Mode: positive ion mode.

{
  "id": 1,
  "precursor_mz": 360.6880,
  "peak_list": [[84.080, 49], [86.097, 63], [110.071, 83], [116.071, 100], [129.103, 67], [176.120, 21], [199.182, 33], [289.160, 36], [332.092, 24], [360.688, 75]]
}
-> Fragments with one fitting formula: 129.103 C6H13N2O+, 116.071 C5H10NO2+, 86.097 C5H12N+, 84.080 C5H10N+. Often a marker: 86.097 (leucine or isoleucine immonium), 84.080 (lysine or pipecolate immonium); isomers are possible. No formula scored well. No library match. RT 1.2 min.

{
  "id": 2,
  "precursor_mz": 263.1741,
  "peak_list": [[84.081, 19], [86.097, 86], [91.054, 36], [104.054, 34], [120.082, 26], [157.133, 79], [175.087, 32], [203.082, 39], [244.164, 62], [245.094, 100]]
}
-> Fragments with one fitting formula: 86.097 C5H12N+, 84.081 C5H10N+. Often a marker: 86.097 (leucine or isoleucine immonium), 84.081 (lysine or pipecolate immonium); isomers are possible. No formula scored well. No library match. RT 1.2 min.

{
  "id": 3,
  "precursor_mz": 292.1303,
  "peak_list": [[86.098, 11], [110.071, 16, "C5H8N3+"], [115.053, 12], [120.082, 25], [129.103, 15, "C6H13N2O+"], [144.081, 23, "C10H10N+"], [146.059, 30], [188.072, 96, "C11H10NO2+"], [205.097, 100, "C11H13N2O2+ (loss of C3H5NO2)"], [292.132, 42, "C14H18N3O4+ precursor"]]
}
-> Likely NC(CO)C(=O)NC(Cc1c[nH]c2ccccc12)C(=O)O or a close isomer (C14H17N3O4, [M+H]+). Confidence 0.72. RT 1.2 min.
Chance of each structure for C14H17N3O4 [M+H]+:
NC(CO)C(=O)NC(Cc1c[nH]c2ccccc12)C(=O)O 72%
NC(COC(=O)C(N)Cc1c[nH]c2ccccc12)C(=O)O 4%
not listed 24%

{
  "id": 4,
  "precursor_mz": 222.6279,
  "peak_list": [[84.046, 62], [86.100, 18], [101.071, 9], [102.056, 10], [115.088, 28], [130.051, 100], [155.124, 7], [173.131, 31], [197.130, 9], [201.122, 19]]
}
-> No formula scored well. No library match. RT 1.2 min.

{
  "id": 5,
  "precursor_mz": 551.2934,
  "peak_list": [[110.071, 32, "C5H8N3+"], [155.093, 23, "C6H11N4O+"], [249.098, 7], [266.125, 29], [276.140, 8, "C19H18NO+"], [323.151, 8, "C17H23O6+"], [408.236, 11, "C18H30N7O4+"], [436.230, 52, "C19H30N7O5+"], [437.234, 9], [551.296, 100, "C24H39N8O7+ precursor"]]
}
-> Ion C24H39N8O7+, likely [M+H]+ of C24H38N8O7; structure open. This scan alone may not settle the call. Confidence 0.93. RT 1.2 min.
Chance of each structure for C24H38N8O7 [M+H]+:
CCC(C)C(NC(=O)CNC(=O)C(CCC(N)=O)NC(=O)C(N)Cc1cnc[nH]1)C(=O)N1CCCC1C(=O)O (in silico) 6%
CC(C)CC(NC(=O)CNC(=O)C(CCC(N)=O)NC(=O)C(N)Cc1cnc[nH]1)C(=O)N1CCCC1C(=O)O (in silico) 4%
not listed 90%

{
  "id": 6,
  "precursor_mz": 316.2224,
  "peak_list": [[84.081, 34, "C5H10N+"], [86.097, 100, "C5H12N+"], [129.100, 22], [130.062, 21, "C4H8N3O2+"], [159.064, 17], [188.067, 13, "C6H10N3O4+"], [199.181, 39, "C11H23N2O+"], [203.140, 13, "C9H19N2O3+"], [216.123, 42, "C10H18NO4+"], [227.177, 14, "C12H23N2O2+ (loss of C3H7NO2)"]]
}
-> Ion C15H30N3O4+, likely [M+H]+ of C15H29N3O4; structure open. This scan alone may not settle the call. Confidence 0.76. RT 1.2 min.
Chance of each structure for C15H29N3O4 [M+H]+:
Leu-Leu-Ala, CC(C)CC(N)C(=O)NC(CC(C)C)C(=O)NC(C)C(=O)O 15%
Ile-Leu-Ala, CCC(C)C(N)C(=O)NC(CC(C)C)C(=O)NC(C)C(=O)O 7%
Leu-Ile-Ala, CCC(C)C(NC(=O)C(N)CC(C)C)C(=O)NC(C)C(=O)O 5%
Ile-Ile-Ala, CCC(C)C(N)C(=O)NC(C(=O)NC(C)C(=O)O)C(C)CC 5%
Leu-Ala-Leu, CC(C)CC(N)C(=O)NC(C)C(=O)NC(CC(C)C)C(=O)O 5%
not listed 63%

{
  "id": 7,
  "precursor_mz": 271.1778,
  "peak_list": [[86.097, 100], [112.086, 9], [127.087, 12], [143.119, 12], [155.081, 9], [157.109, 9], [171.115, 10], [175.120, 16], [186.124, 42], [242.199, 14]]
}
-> Formula candidates: C12H23N4O3+, score 0.76. The first would be C12H22N4O3 as [M+H]+. Assuming C12H23N4O3+: fragment formulas: 186.124 C8H16N3O2+, 175.120 C6H15N4O2+, 171.115 C8H15N2O2+, 157.109 C6H13N4O+, 143.119 C7H15N2O+, 127.087 C6H11N2O+, 112.086 C5H10N3+, 86.097 C5H12N+. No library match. RT 1.3 min.

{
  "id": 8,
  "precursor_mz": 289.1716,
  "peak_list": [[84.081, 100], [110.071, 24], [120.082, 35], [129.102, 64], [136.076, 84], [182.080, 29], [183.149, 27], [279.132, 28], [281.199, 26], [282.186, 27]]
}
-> Fragments with one fitting formula: 84.081 C5H10N+. Often a marker: 84.081 (lysine or pipecolate immonium); isomers are possible. No formula scored well. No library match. RT 1.3 min.

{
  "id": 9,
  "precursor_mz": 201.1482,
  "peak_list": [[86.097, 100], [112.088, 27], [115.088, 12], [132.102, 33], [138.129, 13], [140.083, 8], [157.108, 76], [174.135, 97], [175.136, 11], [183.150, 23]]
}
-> Fragments with one fitting formula: 138.129 C9H16N+. No formula scored well. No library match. RT 1.3 min.

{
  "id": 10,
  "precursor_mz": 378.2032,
  "peak_list": [[86.097, 6, "C5H12N+"], [110.070, 5], [116.071, 90, "C5H10NO2+"], [136.077, 100, "C8H10NO+"], [137.080, 9], [235.145, 95, "C13H19N2O2+"], [236.149, 12], [263.141, 39, "C14H19N2O3+"], [264.142, 8], [279.136, 17, "C14H19N2O4+ (loss of C5H9NO)"]]
}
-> Tentatively Tyr-Val-Pro, CC(C)C(NC(=O)C(N)Cc1ccc(O)cc1)C(=O)N1CCCC1C(=O)O or a related isomer (C19H27N3O5, [M+H]+). Confidence 0.70. RT 1.3 min.
Chance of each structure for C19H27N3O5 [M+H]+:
Tyr-Val-Pro, CC(C)C(NC(=O)C(N)Cc1ccc(O)cc1)C(=O)N1CCCC1C(=O)O 70%
Val-Tyr-Pro, CC(C)C(N)C(=O)NC(Cc1ccc(O)cc1)C(=O)N1CCCC1C(=O)O 12%
not listed 18%

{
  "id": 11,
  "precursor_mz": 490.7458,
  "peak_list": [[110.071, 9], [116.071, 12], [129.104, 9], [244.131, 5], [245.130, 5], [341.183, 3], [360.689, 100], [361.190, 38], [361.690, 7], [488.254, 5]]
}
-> Fragments with one fitting formula: 129.104 C6H13N2O+, 116.071 C5H10NO2+. No formula scored well. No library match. RT 1.4 min.

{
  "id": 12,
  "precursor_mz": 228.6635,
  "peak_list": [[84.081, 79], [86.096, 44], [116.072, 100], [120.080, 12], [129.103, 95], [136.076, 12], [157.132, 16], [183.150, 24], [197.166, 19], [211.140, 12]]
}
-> No formula scored well. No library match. RT 1.4 min.

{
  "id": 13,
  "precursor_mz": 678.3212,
  "peak_list": [[165.079, 12, "C9H11NO2+•"], [190.062, 22, "C9H8N3O2+"], [235.083, 65], [244.129, 30], [294.121, 13], [304.105, 32], [322.116, 26], [417.183, 14], [435.200, 23], [678.322, 100, "C29H44N9O10+ precursor"]]
}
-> Tentative composition C29H44N9O10+. Confidence 0.84. RT 1.4 min.

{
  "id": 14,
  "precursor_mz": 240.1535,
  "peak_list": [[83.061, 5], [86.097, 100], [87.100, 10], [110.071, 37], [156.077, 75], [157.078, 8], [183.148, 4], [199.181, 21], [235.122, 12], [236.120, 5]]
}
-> Fragments with one fitting formula: 86.097 C5H12N+, 83.061 C4H7N2+. Often a marker: 86.097 (leucine or isoleucine immonium); isomers are possible. No formula scored well. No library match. RT 1.4 min.

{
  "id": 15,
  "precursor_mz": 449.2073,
  "peak_list": [[104.053, 100, "C4H10NS+"], [116.071, 68, "C5H10NO2+"], [130.086, 37, "C6H12NO2+"], [141.067, 14, "C6H9N2O2+"], [157.097, 16, "C7H13N2O2+"], [175.109, 29, "C7H15N2O3+"], [185.093, 52, "C8H13N2O3+"], [203.103, 58, "C8H15N2O4+"], [247.113, 86, "C10H19N2O3S+"], [316.134, 51, "C13H22N3O4S+"]]
}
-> Likely CSCCC(NC(=O)C(NC(=O)C(N)C(C)O)C(C)O)C(=O)N1CCCC1C(=O)O or a close isomer (C18H32N4O7S, [M+H]+). Confidence 0.77. RT 1.4 min.
Chance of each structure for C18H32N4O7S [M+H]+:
CSCCC(NC(=O)C(NC(=O)C(N)C(C)O)C(C)O)C(=O)N1CCCC1C(=O)O 77%
not listed 23%

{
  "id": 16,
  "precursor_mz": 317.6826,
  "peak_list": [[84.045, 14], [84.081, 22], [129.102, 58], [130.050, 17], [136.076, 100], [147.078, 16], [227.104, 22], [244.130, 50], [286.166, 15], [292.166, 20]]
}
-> Fragments with one fitting formula: 84.081 C5H10N+, 84.045 C4H6NO+. Often a marker: 84.081 (lysine or pipecolate immonium); isomers are possible. No formula scored well. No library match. RT 1.5 min.

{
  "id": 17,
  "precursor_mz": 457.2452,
  "peak_list": [[107.050, 6, "C7H7O+"], [136.076, 23, "C8H10NO+"], [154.074, 8], [155.081, 9, "C7H11N2O2+"], [169.134, 4], [197.129, 52, "C10H17N2O2+"], [198.133, 5], [261.124, 100, "C14H17N2O3+"], [262.127, 14]]
}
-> Tentatively Mabetailiamide, CC(C)C1NC(=O)C2CCCN2C(=O)C(Cc2ccc(O)cc2)NC(=O)C2CCCN2C1=O or a related isomer (C24H32N4O5, [M+H]+). Class: Carboxylic acids and derivatives. Confidence 0.60. RT 1.5 min.
Chance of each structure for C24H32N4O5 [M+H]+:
Mabetailiamide, CC(C)C1NC(=O)C2CCCN2C(=O)C(Cc2ccc(O)cc2)NC(=O)C2CCCN2C1=O 60%
not listed 40%

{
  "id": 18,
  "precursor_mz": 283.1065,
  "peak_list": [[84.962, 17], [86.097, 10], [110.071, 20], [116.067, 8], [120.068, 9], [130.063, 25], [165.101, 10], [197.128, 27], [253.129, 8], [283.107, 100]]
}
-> Tentative composition C14H16N2NaO3+. This ion alone may not settle the call. RT 1.5 min.

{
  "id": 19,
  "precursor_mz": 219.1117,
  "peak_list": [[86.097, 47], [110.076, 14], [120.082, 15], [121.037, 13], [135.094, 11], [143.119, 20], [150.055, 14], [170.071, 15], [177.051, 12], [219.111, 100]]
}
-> Fragments with one fitting formula: 86.097 C5H12N+. Often a marker: 86.097 (leucine or isoleucine immonium); isomers are possible. No formula scored well. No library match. RT 1.6 min.

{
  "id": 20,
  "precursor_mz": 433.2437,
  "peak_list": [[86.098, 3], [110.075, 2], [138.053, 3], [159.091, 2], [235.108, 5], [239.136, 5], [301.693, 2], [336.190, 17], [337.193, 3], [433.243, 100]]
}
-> Fragments with one fitting formula: 86.098 C5H12N+. Often a marker: 86.098 (leucine or isoleucine immonium); isomers are possible. No formula scored well. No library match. RT 1.6 min.

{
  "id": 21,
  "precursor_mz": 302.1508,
  "peak_list": [[86.097, 12, "C5H12N+"], [116.071, 5, "C5H10NO2+"], [157.135, 17], [158.138, 3], [185.130, 7], [188.071, 11, "C11H10NO2+"], [205.098, 25, "C11H13N2O2+ (loss of C5H7NO)"], [206.102, 5], [256.147, 3, "C15H18N3O+ (loss of CH2O2)"], [302.151, 100, "C16H20N3O3+ precursor"]]
}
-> Tentatively prolyltryptophan, O=C(O)C(Cc1c[nH]c2ccccc12)NC(=O)C1CCCN1 or a related isomer (C16H19N3O3, [M+H]+). Confidence 0.50. RT 1.6 min.
Chance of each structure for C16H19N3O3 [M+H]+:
prolyltryptophan, O=C(O)C(Cc1c[nH]c2ccccc12)NC(=O)C1CCCN1 41%
not listed 59%

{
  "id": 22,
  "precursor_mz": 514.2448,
  "peak_list": [[115.087, 1, "C5H11N2O+"], [140.083, 4, "C6H10N3O+"], [158.092, 2, "C6H12N3O2+"], [167.083, 14, "C8H11N2O2+"], [175.122, 4, "C11H15N2+"], [244.130, 2], [255.146, 7, "C11H19N4O3+"], [256.145, 2], [272.166, 1], [514.244, 100, "C21H36N7O6S+ precursor"]]
}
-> Ion C21H36N7O6S+, likely [M+H]+ of C21H35N7O6S; structure open. Confidence 0.77. RT 1.6 min.
Chance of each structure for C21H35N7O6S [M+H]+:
CSCCC(NC(=O)C1CCC(=O)N1)C(=O)N1CCCC1C(=O)NC(CCCNC(=N)N)C(=O)O (in silico) 10%
not listed 90%

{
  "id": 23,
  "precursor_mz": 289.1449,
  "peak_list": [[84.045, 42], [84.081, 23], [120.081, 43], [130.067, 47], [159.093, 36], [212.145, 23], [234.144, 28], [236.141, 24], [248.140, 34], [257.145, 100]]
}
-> Fragments with one fitting formula: 84.081 C5H10N+, 84.045 C4H6NO+. Often a marker: 84.081 (lysine or pipecolate immonium), 84.045 (glutamate or glutamine fragment); isomers are possible. No formula scored well. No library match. RT 1.6 min.

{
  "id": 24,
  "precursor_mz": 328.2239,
  "peak_list": [[86.097, 53, "C5H12N+"], [110.069, 6], [116.071, 91, "C5H10NO2+"], [117.076, 8], [129.102, 8, "C6H13N2O+"], [185.166, 100, "C10H21N2O+"], [186.171, 15], [213.162, 55, "C11H21N2O2+"], [214.163, 13], [215.137, 5]]
}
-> Tentatively Leu-Val-Pro, CC(C)CC(N)C(=O)NC(C(=O)N1CCCC1C(=O)O)C(C)C or a related isomer (C16H29N3O4, [M+H]+). Class: Carboxylic acids and derivatives. Confidence 0.52. RT 1.7 min.
Chance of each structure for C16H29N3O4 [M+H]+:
Ile-Val-Pro, CCC(C)C(N)C(=O)NC(C(=O)N1CCCC1C(=O)O)C(C)C 10%
Val-Ile-Pro, CCC(C)C(NC(=O)C(N)C(C)C)C(=O)N1CCCC1C(=O)O 8%
Leu-Val-Pro, CC(C)CC(N)C(=O)NC(C(=O)N1CCCC1C(=O)O)C(C)C 6%
Val-Leu-Pro, CC(C)CC(NC(=O)C(N)C(C)C)C(=O)N1CCCC1C(=O)O 4%
not listed 72%

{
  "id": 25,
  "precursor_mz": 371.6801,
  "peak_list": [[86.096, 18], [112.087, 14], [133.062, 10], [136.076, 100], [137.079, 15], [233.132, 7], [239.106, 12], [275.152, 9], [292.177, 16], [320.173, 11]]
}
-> Fragments with one fitting formula: 86.096 C5H12N+. Often a marker: 86.096 (leucine or isoleucine immonium); isomers are possible. No formula scored well. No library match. RT 1.7 min.

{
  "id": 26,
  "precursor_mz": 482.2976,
  "peak_list": [[86.095, 15], [136.076, 7, "C8H10NO+"], [173.092, 34, "C7H13N2O3+"], [185.165, 9, "C10H21N2O+"], [187.106, 20], [203.103, 16, "C8H15N2O4+"], [270.146, 100, "C12H20N3O4+"], [271.148, 23], [284.161, 47, "C13H22N3O4+"], [285.166, 7]]
}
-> Ion C23H40N5O6+, likely [M+H]+ of C23H39N5O6; structure open. This scan alone may not settle the call. Confidence 0.92. RT 1.7 min.

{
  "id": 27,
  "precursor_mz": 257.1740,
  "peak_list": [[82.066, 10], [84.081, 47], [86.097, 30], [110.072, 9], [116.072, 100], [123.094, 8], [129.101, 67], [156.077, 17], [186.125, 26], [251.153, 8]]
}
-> Fragments with one fitting formula: 86.097 C5H12N+, 84.081 C5H10N+, 82.066 C5H8N+. Often a marker: 86.097 (leucine or isoleucine immonium), 84.081 (lysine or pipecolate immonium); isomers are possible. No formula scored well. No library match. RT 1.8 min.

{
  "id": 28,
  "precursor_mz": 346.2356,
  "peak_list": [[84.082, 21, "C5H10N+"], [86.097, 100, "C5H12N+"], [110.072, 24, "C5H8N3+"], [120.080, 15], [129.103, 17, "C6H13N2O+"], [199.183, 73], [215.137, 28], [227.175, 37, "C12H23N2O2+"], [233.150, 17, "C10H21N2O4+"], [328.226, 15, "C16H30N3O4+ (loss of H2O)"]]
}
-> Ion C16H32N3O5+, likely [M+H]+ of C16H31N3O5; structure open. This scan alone may not settle the call. Confidence 0.89. RT 1.8 min.

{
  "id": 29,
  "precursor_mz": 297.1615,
  "peak_list": [[84.082, 25, "C5H10N+"], [120.081, 100], [121.084, 14], [129.103, 15, "C6H13N2O+"], [136.077, 19, "C8H10NO+"], [229.157, 15], [231.116, 15], [244.164, 31], [245.172, 15], [251.124, 30]]
}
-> Ion C18H21N2O2+, likely [M+H]+ of C18H20N2O2; structure open. This scan alone may not settle the call. Confidence 0.72. RT 1.8 min.

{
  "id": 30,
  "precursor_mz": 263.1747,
  "peak_list": [[84.081, 19, "C5H10N+"], [86.097, 94, "C5H12N+"], [120.082, 11], [147.113, 18, "C6H15N2O2+"], [157.135, 100, "C8H17N2O+"], [158.139, 10], [171.113, 14, "C8H15N2O2+ (loss of C7H8)"], [185.130, 19, "C9H17N2O2+ (loss of C6H6)"], [226.156, 10], [244.167, 82]]
}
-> Ion C15H23N2O2+, likely [M+H]+ of C15H22N2O2; structure open. This scan alone may not settle the call. Confidence 0.71. RT 1.8 min.

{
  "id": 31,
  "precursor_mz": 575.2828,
  "peak_list": [[120.082, 30], [198.120, 12], [213.124, 54, "C10H17N2O3+"], [216.124, 15], [217.133, 26], [245.130, 40, "C14H17N2O2+"], [331.163, 44, "C13H23N4O6+"], [350.206, 19], [428.215, 44, "C18H30N5O7+"], [575.284, 100, "C27H39N6O8+ precursor"]]
}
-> Likely NC(=O)CCC(NC(=O)C1CCCN1C(=O)C1CCCN1C(=O)C(N)Cc1ccccc1)C(=O)NC(CO)C(=O)O or a close isomer (C27H38N6O8, [M+H]+). Confidence 0.70. RT 1.8 min.
Chance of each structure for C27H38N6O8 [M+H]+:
NC(=O)CCC(NC(=O)C1CCCN1C(=O)C1CCCN1C(=O)C(N)Cc1ccccc1)C(=O)NC(CO)C(=O)O 70%
not listed 30%

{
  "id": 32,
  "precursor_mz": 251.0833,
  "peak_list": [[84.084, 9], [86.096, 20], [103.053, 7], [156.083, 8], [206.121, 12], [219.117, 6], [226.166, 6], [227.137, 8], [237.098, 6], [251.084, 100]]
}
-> Tentative composition C10H16N2NaO2S+. This ion alone may not settle the call. RT 1.8 min.

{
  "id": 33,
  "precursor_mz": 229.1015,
  "peak_list": [[125.072, 26, "C6H9N2O+"], [153.103, 8, "C8H13N2O+ (loss of C2H4OS)"], [181.098, 100, "C9H13N2O2+ (loss of CH4S)"], [182.101, 10], [229.102, 58, "C10H17N2O2S+ precursor"]]
}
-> Tentatively cyclo(methionylpropyl), CSCCC1NC(=O)C2CCCN2C1=O or a related isomer (C10H16N2O2S, [M+H]+). Confidence 0.60. RT 1.8 min.
Chance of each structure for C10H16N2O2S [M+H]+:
cyclo(methionylpropyl), CSCCC1NC(=O)C2CCCN2C1=O 60%
not listed 40%

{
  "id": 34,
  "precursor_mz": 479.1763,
  "peak_list": [[86.098, 4, "C5H12N+"], [110.073, 6], [120.082, 3], [173.092, 6, "C7H13N2O3+"], [229.154, 3], [251.083, 100], [251.154, 4], [252.087, 15], [270.145, 20]]
}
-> Tentative composition C20H32N4NaO4S2+. This scan alone may not settle the call. Confidence 0.81. RT 1.8 min.

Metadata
Organism listed for the study: Homo sapiens
Mass spectrometer: maXis
Study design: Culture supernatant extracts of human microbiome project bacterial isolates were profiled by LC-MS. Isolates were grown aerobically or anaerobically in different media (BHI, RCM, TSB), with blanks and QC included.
Sample metadata: medium: tryptic soy broth; extract: SPE, 100% methanol elution; setting: anaerobic; method: C18 reverse phase, positive ESI, maXis Impact HD; material: culture supernatant
Study: HMP cultures full set
Tags: bacteria, cultures, gut
Accession: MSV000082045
